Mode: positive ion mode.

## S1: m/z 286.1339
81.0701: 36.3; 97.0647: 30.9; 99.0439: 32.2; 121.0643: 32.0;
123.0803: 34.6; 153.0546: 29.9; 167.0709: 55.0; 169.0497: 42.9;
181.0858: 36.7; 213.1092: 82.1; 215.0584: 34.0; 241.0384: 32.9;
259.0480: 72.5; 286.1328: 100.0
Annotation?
Fragments with one fitting formula: 81.0701 C6H9+. Eluted at 0.9 min.

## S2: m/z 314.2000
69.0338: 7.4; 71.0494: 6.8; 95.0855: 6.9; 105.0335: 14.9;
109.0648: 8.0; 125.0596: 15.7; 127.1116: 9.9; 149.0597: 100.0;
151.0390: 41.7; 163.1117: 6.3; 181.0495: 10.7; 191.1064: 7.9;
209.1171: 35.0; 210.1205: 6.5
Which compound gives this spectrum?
Fragments with one fitting formula: 95.0855 C7H11+, 71.0494 C4H7O+, 69.0338 C4H5O+. Eluted at 2.1 min.

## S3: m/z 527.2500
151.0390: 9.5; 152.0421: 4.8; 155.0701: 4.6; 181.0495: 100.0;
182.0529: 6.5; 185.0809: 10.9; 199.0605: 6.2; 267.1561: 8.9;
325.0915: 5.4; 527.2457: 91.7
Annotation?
Ion formula probably C24H40NaO11+. Eluted at 2.2 min.
Peaks:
  527.2457 = C24H40NaO11+ (precursor)
  267.1561 = C13H24NaO4+
  199.0605 = C9H11O5+
  185.0809 = C9H13O4+
  181.0495 = C9H9O4+
  155.0701 = C8H11O3+
  151.0390 = C8H7O3+

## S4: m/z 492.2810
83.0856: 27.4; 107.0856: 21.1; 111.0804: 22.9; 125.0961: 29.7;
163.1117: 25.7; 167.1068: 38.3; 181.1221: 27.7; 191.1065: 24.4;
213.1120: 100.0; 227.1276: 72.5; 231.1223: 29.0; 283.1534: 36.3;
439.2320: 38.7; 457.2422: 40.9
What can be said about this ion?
Ion formula probably C23H42NO10+. Eluted at 3.0 min.
Peaks:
  457.2422 = C23H37O9+
  439.2320 = C23H35O8+
  283.1534 = C15H23O5+
  231.1223 = C11H19O5+
  227.1276 = C12H19O4+
  213.1120 = C11H17O4+
  191.1065 = C12H15O2+
  181.1221 = C11H17O2+
  167.1068 = C10H15O2+
  163.1117 = C11H15O+
  111.0804 = C7H11O+
  107.0856 = C8H11+
  83.0856 = C6H11+

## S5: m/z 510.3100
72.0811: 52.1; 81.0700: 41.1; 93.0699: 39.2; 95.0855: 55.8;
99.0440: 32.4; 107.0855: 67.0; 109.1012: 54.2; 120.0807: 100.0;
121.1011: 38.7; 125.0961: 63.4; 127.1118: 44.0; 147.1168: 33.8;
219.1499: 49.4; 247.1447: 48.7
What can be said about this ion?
Fragments with one fitting formula: 147.1168 C11H15+, 120.0807 C8H10N+, 109.1012 C8H13+, 107.0855 C8H11+, 95.0855 C7H11+, 93.0699 C7H9+, 81.0700 C6H9+, 72.0811 C4H10N+. Often a marker: 120.0807 (phenylalanine immonium); isomers are possible. Eluted at 3.8 min.

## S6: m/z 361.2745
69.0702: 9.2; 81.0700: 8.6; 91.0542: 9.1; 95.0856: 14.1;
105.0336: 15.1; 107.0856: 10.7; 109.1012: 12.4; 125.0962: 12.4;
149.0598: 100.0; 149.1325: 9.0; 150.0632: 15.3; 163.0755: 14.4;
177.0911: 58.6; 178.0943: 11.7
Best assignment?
C23H37O3+; most likely C23H36O3 as [M+H]+. No structure assigned. Eluted at 4.0 min.
Peaks:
  177.0911 = C11H13O2+
  163.0755 = C10H11O2+
  149.1325 = C11H17+
  149.0598 = C9H9O2+
  109.1012 = C8H13+
  107.0856 = C8H11+
  105.0336 = C7H5O+
  95.0856 = C7H11+
  91.0542 = C7H7+
  81.0700 = C6H9+
  69.0702 = C5H9+

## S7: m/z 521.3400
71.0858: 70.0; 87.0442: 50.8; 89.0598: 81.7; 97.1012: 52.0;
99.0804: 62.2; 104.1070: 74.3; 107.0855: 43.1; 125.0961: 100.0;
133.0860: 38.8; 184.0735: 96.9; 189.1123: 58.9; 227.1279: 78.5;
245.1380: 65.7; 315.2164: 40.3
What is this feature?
Fragments with one fitting formula: 107.0855 C8H11+, 104.1070 C5H14NO+, 97.1012 C7H13+, 89.0598 C4H9O2+, 87.0442 C4H7O2+, 71.0858 C5H11+. Often a marker: 104.1070 (choline), 89.0598 (polyethylene glycol unit); isomers are possible. Eluted at 4.2 min.

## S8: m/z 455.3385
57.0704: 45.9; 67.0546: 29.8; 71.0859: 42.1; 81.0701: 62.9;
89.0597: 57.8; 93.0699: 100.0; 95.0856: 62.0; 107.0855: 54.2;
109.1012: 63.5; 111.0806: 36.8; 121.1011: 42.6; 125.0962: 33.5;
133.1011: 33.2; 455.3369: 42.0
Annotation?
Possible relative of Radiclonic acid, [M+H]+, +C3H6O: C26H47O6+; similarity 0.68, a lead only. Formula candidates: C26H47O6+, score 0.46. Fragments with one fitting formula: 133.1011 C10H13+, 111.0806 C7H11O+, 109.1012 C8H13+, 107.0855 C8H11+, 95.0856 C7H11+, 93.0699 C7H9+, 89.0597 C4H9O2+, 81.0701 C6H9+, 71.0859 C5H11+, 67.0546 C5H7+, 57.0704 C4H9+. Often a marker: 89.0597 (polyethylene glycol unit); isomers are possible. Eluted at 4.2 min.

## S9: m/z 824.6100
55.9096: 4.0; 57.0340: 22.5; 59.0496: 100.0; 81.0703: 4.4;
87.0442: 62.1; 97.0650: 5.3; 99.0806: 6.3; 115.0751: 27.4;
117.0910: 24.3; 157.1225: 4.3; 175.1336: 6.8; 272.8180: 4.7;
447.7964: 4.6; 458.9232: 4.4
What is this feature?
Fragments with one fitting formula: 99.0806 C6H11O+, 97.0650 C6H9O+, 87.0442 C4H7O2+, 59.0496 C3H7O+, 57.0340 C3H5O+. Eluted at 6.2 min.

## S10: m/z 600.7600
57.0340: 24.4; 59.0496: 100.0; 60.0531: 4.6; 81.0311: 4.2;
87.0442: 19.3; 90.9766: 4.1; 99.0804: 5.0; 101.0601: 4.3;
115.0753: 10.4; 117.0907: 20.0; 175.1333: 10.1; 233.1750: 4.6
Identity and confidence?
Fragments with one fitting formula: 87.0442 C4H7O2+, 59.0496 C3H7O+, 57.0340 C3H5O+. Eluted at 6.7 min.

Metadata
Source: Homo sapiens
Acquired on: Q Exactive
Method: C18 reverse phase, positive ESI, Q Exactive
Time: day 6
Material: arm skin swab
Extract: ethanol-water (9:1)
